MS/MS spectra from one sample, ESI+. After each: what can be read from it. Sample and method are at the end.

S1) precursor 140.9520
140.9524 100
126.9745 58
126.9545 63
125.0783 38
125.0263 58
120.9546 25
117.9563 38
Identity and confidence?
Reads as inorganic or metal-containing ion. Elutes at 10.6 min.

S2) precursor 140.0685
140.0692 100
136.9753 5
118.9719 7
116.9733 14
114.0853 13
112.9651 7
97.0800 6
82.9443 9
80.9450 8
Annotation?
Tentative composition C5H11NNaO2+. Another ion of the same compound would help confirm this. Elutes at 10.7 min.

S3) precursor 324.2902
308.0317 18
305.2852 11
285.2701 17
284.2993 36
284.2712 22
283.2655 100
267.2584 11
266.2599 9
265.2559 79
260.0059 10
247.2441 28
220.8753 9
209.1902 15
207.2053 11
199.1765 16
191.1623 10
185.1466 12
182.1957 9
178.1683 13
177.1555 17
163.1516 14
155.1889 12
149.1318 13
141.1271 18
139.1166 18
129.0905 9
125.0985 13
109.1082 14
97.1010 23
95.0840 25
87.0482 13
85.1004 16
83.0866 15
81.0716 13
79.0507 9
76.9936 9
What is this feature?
Ion formula C20H38NO2+; adduct and structure open. Some main peaks are unassigned, so the spectrum may be mixed. Elutes at 10.8 min.

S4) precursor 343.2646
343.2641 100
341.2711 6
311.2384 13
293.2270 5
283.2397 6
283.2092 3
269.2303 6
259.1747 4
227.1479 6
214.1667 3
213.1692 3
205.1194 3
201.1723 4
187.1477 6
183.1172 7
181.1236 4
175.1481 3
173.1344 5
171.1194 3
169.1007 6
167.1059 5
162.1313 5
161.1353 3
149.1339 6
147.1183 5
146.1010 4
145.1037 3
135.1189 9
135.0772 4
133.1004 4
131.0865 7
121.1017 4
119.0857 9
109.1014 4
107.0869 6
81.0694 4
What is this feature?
Ion formula C23H35O2+; adduct and structure open. Elutes at 11.2 min.

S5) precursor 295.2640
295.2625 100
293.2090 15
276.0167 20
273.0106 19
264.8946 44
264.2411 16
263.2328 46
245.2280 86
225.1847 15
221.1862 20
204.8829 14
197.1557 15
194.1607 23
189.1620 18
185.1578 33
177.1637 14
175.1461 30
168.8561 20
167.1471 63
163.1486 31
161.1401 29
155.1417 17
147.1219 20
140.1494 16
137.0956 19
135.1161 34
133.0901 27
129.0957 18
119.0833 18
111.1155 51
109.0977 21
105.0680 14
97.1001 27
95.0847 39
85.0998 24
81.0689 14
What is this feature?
A weak lead: FA 18:2 methyl ester, C19H34O2, [M+H]+. Some main peaks are unassigned, so the spectrum may be mixed. Elutes at 11.5 min.

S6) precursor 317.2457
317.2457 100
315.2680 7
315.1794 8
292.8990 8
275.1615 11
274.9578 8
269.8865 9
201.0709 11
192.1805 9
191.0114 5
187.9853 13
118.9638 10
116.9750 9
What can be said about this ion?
Ion formula C19H34NaO2+; adduct and structure open. Another ion of the same compound would help confirm this. Elutes at 11.5 min.

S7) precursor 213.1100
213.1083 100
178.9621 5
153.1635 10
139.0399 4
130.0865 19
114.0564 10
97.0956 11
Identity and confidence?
Low-mass fragments fit 139.0399 C7H7O3+. Elutes at 12.9 min.

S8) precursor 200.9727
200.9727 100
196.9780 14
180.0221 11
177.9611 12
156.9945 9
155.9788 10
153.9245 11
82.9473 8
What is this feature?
Reads as inorganic or metal-containing ion. Elutes at 13.1 min.

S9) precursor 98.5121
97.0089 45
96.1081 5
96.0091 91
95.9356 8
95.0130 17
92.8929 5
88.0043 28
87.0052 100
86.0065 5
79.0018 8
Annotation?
Not annotated. Elutes at 13.4 min.

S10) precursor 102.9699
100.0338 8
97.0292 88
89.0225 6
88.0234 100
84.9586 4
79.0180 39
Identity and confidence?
Not annotated. Elutes at 13.5 min.

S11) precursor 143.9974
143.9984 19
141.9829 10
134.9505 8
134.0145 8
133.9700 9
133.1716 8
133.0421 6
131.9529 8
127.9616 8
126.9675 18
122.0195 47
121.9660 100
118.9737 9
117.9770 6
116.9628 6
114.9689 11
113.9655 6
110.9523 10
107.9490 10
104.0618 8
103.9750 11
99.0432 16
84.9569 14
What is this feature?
Reads as inorganic or metal-containing ion. Elutes at 13.8 min.

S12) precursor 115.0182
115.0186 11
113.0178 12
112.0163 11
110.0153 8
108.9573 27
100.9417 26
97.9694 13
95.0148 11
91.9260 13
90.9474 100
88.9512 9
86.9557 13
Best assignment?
Reads as inorganic or metal-containing ion. Elutes at 13.8 min.

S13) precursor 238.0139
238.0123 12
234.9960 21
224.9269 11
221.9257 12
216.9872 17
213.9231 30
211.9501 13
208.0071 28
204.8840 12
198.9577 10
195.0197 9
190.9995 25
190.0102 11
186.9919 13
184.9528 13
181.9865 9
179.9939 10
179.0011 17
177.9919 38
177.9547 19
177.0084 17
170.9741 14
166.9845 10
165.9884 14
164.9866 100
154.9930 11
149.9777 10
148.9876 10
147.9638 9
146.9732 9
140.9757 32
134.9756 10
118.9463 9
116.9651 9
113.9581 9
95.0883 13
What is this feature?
Reads as inorganic or metal-containing ion. Elutes at 13.9 min.

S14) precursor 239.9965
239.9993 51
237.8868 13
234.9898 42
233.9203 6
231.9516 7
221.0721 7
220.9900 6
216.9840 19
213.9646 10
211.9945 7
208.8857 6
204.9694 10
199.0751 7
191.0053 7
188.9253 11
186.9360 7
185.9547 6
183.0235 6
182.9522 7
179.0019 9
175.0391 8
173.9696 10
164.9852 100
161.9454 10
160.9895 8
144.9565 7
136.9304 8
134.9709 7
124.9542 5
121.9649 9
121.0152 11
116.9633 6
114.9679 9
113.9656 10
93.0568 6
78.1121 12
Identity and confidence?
Reads as inorganic or metal-containing ion. Elutes at 14.2 min.

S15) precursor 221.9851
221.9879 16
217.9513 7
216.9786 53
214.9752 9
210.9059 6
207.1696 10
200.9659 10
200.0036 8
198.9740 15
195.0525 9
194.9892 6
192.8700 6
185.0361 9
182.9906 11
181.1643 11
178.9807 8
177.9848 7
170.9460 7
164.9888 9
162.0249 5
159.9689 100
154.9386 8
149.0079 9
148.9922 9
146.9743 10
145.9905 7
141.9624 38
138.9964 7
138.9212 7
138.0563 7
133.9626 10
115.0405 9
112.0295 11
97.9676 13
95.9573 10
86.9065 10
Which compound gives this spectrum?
Reads as inorganic or metal-containing ion. Elutes at 14.2 min.

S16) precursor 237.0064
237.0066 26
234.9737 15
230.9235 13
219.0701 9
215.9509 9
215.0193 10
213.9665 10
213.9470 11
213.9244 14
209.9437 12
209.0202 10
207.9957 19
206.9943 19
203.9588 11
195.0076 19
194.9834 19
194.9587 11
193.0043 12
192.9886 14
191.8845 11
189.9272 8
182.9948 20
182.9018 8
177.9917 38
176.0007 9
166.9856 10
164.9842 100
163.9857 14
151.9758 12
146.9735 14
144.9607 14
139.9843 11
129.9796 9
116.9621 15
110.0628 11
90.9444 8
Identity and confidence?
Reads as inorganic or metal-containing ion. Elutes at 14.2 min.

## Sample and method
Source: Mus musculus
Acquired on: maXis
Treatment: poly I:C, no Streptococcus
Material: liver
Data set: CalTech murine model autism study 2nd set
